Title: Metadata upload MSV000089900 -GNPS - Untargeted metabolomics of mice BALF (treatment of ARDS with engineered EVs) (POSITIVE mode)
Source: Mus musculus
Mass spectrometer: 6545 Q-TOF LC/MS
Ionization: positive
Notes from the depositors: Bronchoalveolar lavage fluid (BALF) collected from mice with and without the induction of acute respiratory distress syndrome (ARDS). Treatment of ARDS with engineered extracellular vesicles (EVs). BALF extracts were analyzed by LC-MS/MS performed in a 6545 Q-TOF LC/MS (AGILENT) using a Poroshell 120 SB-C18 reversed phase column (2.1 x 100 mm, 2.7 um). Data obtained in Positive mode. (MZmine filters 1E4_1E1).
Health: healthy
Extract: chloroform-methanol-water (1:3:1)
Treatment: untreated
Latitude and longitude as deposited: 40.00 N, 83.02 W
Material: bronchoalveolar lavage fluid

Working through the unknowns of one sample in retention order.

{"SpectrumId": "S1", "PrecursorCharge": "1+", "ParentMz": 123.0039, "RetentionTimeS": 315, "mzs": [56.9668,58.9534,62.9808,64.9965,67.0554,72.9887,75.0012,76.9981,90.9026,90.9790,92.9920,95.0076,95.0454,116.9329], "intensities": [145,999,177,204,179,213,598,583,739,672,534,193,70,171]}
Precursor loses CO to 95.0076, CH2O to 92.9920, CH2O2 to 76.9981, CH4S to 75.0012.

{"SpectrumId": "S2", "PrecursorCharge": "1+", "ParentMz": 280.1295, "RetentionTimeS": 316, "mzs": [58.0652,72.0450,87.0548,120.0802,166.0837,174.8787,175.0855,191.0691,200.0714,212.9466,221.0934,228.0641,245.0913,246.0766], "intensities": [203,155,419,193,191,212,660,176,999,155,324,305,392,325], "assignment": ["C3H8N+","C3H6NO+","C3H7N2O+","C8H10N+","","","C10H11N2O+","","C12H10NO2+ loss of CH8N2O2","","C11H13N2O3+ loss of C2H5NO","","C13H13N2O3+ loss of H2O + NH3",""]}
Likely asparaginyl-phenylalanine, NC(=O)CC(N)C(=O)NC(Cc1ccccc1)C(=O)O or a close isomer (C13H17N3O4, [M+H]+). Likely class: Carboxylic acids and derivatives. (p = 0.79).
Ranked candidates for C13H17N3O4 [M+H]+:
asparaginyl-phenylalanine, NC(=O)CC(N)C(=O)NC(Cc1ccccc1)C(=O)O (0.79)
not listed (0.21)

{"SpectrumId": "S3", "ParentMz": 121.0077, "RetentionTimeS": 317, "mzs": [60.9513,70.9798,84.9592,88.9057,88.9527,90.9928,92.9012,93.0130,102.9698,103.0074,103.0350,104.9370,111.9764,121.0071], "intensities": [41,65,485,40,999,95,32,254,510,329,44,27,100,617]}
Likely inorganic or metal-containing ion. (p = 0.80)

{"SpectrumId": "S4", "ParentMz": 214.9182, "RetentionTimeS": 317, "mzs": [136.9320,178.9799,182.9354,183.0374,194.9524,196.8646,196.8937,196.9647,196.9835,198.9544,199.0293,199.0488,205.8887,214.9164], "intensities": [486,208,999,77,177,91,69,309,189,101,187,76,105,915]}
Likely inorganic or metal-containing ion. A better scan would help confirm this. (p = 0.78)

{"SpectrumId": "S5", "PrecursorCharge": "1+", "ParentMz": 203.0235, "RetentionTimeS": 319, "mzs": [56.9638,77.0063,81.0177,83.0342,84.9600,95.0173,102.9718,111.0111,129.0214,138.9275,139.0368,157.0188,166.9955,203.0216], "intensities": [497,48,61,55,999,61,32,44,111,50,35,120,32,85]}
Likely inorganic or metal-containing ion. (p = 0.80)

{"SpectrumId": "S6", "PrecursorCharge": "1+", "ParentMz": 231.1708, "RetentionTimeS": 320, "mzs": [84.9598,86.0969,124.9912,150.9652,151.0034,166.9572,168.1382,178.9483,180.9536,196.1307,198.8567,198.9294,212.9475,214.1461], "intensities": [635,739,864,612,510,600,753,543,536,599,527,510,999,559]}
Tentative composition C11H23N2O3+. Much of the strong signal is not assigned to this ion.

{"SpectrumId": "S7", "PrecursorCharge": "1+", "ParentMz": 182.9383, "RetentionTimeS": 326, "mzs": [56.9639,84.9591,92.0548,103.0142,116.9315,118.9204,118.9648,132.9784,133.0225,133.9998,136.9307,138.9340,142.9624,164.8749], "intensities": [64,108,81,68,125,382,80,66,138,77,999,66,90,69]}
Likely inorganic or metal-containing ion. (p = 0.80)

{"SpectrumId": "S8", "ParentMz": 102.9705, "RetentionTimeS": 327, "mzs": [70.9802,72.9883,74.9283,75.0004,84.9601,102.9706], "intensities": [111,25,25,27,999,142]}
Likely inorganic or metal-containing ion. (p = 0.80)

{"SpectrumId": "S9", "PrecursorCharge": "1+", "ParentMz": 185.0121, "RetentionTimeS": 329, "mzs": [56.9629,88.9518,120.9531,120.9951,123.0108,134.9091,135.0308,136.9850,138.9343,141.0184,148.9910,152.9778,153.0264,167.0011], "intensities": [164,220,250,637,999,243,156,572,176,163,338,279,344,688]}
Tentative composition C4H9O6S+.

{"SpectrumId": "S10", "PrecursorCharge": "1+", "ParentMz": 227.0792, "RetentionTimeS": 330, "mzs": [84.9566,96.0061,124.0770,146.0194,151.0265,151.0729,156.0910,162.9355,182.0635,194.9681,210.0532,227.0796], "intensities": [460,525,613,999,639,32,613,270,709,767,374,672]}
The ion is C11H12N2NaO2+. A better scan would help confirm this. Much of the strong signal is not assigned to this ion.

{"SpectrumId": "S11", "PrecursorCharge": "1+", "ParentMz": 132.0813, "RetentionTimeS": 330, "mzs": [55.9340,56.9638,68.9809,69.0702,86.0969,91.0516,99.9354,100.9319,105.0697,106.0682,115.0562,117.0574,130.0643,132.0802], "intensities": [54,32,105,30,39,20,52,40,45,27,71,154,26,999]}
The ion is C9H10N+.

{"SpectrumId": "S12", "PrecursorCharge": "1+", "ParentMz": 289.0498, "RetentionTimeS": 332, "mzs": [81.9949,84.9584,142.9486,155.0088,156.0122,170.0232,174.0215,197.0409,199.0545,219.9045,225.0815,243.0452,243.0971,244.0485], "intensities": [57,90,44,47,151,48,54,74,221,75,49,999,60,45], "assignment": ["","","","C5H3N2O4+","C6H6NO2S+","","C6H8NO3S+","","C8H11N2O2S+ loss of C2H2O4","","","C9H11N2O4S+ loss of CH2O2","",""]}
Ion C10H13N2O6S+, likely [M+H]+ of C10H12N2O6S; structure open. (p = 0.77)

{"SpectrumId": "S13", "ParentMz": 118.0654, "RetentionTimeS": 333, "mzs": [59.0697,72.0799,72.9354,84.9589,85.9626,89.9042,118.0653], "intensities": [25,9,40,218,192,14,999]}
Tentative composition C8H8N+.

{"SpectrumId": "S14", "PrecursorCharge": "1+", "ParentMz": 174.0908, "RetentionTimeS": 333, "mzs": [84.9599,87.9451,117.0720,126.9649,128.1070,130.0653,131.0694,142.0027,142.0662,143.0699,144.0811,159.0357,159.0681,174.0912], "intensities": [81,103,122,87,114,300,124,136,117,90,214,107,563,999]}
Ion C11H12NO+, likely [M+H]+ of C11H11NO; structure open.

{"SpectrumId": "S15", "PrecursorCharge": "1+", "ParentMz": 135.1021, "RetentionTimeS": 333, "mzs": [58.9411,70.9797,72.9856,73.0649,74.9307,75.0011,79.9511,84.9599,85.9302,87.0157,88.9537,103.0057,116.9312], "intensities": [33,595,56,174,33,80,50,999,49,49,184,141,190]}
Tentative composition C6H15O3+. Much of the strong signal is not assigned to this ion.

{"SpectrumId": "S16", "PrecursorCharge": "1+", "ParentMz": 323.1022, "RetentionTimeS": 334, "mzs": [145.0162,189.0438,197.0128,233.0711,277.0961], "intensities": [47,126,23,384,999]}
Likely metal adduct ion. (p = 0.70)

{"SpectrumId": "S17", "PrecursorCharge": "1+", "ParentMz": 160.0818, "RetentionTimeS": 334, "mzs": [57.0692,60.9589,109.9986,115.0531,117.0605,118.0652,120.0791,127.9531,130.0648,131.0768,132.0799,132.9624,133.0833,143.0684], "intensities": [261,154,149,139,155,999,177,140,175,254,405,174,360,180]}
Unassigned.

{"SpectrumId": "S18", "PrecursorCharge": "1+", "ParentMz": 239.1493, "RetentionTimeS": 335, "mzs": [89.0591,89.0923,119.0681,130.9660,133.0859,140.0087,171.9408,177.1124,188.9272], "intensities": [999,24,41,101,202,60,150,57,38], "assignment": ["C4H9O2+","","","","C6H13O3+","","","C8H17O4+ loss of C2H6O2",""]}
[M+H]+ of C10H22O6; best candidate, uncertain: pentaethylene glycol, OCCOCCOCCOCCOCCO. (p = 0.64).
Ranked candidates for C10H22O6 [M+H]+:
pentaethylene glycol, OCCOCCOCCOCCOCCO (0.64)
not listed (0.36)

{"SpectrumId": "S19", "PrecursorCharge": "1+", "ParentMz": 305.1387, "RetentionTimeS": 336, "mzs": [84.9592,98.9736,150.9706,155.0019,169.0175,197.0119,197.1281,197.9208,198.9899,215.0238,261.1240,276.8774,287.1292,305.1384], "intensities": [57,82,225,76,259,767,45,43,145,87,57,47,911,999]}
Tentative composition C17H21O5+.

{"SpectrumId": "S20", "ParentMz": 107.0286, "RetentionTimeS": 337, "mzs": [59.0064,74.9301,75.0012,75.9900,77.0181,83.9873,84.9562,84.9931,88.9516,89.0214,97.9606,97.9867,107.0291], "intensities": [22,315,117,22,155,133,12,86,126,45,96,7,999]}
Precursor loses CH2O to 77.0181, CH4O to 75.0012.

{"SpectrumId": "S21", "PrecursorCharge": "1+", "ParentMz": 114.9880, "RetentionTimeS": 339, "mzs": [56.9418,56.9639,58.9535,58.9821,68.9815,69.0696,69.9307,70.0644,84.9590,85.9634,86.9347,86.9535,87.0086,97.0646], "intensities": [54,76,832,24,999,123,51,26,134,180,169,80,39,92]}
Likely inorganic or metal-containing ion. (p = 0.80)

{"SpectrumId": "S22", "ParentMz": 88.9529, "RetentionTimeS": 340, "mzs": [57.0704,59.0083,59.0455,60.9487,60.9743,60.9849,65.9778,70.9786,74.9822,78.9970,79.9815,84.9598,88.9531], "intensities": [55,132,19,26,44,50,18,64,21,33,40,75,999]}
Likely inorganic or metal-containing ion. A better scan would help confirm this. (p = 0.73)

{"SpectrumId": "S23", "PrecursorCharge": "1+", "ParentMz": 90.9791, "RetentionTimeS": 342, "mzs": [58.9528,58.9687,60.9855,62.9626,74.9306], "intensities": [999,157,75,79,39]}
Likely inorganic or metal-containing ion. (p = 0.80)

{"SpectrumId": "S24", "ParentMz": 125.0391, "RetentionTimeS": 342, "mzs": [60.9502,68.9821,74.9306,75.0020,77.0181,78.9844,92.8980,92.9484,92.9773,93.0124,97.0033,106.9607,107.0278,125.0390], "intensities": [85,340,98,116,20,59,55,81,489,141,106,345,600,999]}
Probably not a sample metabolite as such: aluminium adduct ion, AlC2H10O4+. (p = 0.79)

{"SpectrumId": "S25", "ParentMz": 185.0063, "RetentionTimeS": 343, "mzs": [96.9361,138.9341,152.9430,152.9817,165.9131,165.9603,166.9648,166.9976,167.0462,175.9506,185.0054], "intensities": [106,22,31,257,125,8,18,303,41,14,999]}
Tentative composition C5H6NaO6+. This ion alone may not settle the call.

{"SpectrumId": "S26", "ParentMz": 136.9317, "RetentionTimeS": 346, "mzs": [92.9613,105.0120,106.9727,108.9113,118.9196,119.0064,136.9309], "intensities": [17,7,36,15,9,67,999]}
Likely inorganic or metal-containing ion. (p = 0.80)

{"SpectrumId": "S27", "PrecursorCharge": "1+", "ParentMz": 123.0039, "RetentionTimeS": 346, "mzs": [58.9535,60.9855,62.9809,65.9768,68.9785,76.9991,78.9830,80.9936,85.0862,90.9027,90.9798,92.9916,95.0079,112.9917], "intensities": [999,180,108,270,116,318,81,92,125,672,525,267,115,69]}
Precursor loses CO to 95.0079, CH2O2 to 76.9991.

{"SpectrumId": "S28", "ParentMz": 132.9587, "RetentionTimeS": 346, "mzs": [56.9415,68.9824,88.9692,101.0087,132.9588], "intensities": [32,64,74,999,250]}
Likely inorganic or metal-containing ion. A better scan would help confirm this. (p = 0.71)

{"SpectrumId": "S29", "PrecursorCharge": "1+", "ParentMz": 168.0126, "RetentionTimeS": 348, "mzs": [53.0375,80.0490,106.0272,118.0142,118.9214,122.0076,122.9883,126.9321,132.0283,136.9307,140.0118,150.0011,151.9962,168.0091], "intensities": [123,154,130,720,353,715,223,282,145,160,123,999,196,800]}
Precursor loses H2O to 150.0011, CH2O2 to 122.0076.
